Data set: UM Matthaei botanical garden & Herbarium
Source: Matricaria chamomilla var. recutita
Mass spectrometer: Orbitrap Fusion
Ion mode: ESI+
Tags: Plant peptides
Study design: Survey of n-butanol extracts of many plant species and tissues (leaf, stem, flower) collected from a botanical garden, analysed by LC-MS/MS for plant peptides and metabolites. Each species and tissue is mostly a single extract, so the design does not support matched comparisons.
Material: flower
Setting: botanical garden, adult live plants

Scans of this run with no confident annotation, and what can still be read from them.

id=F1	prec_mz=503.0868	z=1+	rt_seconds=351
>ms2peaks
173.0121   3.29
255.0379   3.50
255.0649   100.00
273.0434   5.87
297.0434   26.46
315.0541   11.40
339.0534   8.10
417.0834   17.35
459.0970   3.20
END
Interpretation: Tentative formulas, best first: C21H19N4O9S+ (score 0.11, explains 81%).

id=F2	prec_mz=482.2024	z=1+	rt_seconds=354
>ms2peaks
127.0390   19.67 = C6H7O3+
128.0620   29.00 = C10H8+•
129.0699   37.87 = C10H9+
141.0695   19.29 = C11H9+
143.0855   25.07 = C11H11+
153.0697   32.50 = C12H9+
165.0698   100.00 = C13H9+
166.0774   56.74 = C13H10+•
171.0800   22.56 = C12H11O+
181.1011   50.44 = C14H13+
END
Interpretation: Likely formula C23H28O10 ([M+NH4]+, ion C23H32NO10+). Confidence 0.88.

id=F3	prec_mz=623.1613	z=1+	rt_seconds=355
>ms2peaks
50.9918   4.10
51.0265   3.36
64.0775   3.88
73.8898   4.15
82.9171   3.89
251.7653   5.36
334.6895   16.71
334.7554   4.12
375.1069   100.00 = C19H19O8+
422.9753   4.96
END
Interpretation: Tentative composition C28H31O16+. Confidence 0.59.

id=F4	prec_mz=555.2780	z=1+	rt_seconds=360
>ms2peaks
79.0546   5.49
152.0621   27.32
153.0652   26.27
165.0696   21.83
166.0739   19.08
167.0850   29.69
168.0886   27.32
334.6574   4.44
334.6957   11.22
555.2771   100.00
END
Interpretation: Composition C26H44NaO11+; not identified further. A better scan would help confirm this.

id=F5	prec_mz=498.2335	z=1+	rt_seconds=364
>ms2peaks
71.0498   53.91 = C4H7O+
81.0340   28.66 = C5H5O+
85.0289   34.77 = C4H5O2+
85.0653   100.00 = C5H9O+
105.0185   30.22 = C3H5O4+
119.0493   38.62 = C8H7O+
127.0392   34.55 = C6H7O3+
131.0854   28.96 = C10H11+
133.1010   34.91 = C10H13+
145.1011   23.22 = C11H13+
END
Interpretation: Likely formula C24H32O10 ([M+NH4]+, ion C24H36NO10+). Confidence 0.89.

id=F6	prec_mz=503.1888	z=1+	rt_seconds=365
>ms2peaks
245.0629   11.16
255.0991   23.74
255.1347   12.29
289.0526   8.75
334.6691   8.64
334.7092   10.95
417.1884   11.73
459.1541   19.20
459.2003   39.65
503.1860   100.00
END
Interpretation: Neutral losses: CO2 to 459.2003, C3H2O3 to 417.1884.

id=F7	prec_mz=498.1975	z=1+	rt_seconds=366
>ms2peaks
85.0289   74.12 = C4H5O2+
105.0185   74.80 = C3H5O4+
107.0495   25.12 = C7H7O+
109.0287   37.92 = C6H5O2+
117.0701   25.51 = C9H9+
127.0390   100.00 = C6H7O3+
145.0496   43.51 = C6H9O4+
145.1010   67.14 = C11H13+
187.1112   29.66 = C13H15O+
199.1325   43.36 = C11H19O3+
END
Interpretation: Tentative composition C23H32NO11+. Confidence 0.82.

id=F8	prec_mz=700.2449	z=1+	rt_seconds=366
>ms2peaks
85.0288   47.07 = C4H5O2+
97.0288   14.33 = C5H5O2+
105.0184   45.29 = C3H5O4+
109.0286   48.07 = C6H5O2+
127.0390   100.00 = C6H7O3+
145.0492   30.66 = C6H9O4+
189.0397   29.54 = C7H9O6+
213.0393   26.17 = C9H9O6+
231.0496   41.97 = C9H11O7+
273.0600   76.27 = C11H13O8+
END
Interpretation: Likely formula C31H38O17 ([M+NH4]+, ion C31H42NO17+). Confidence 0.81.
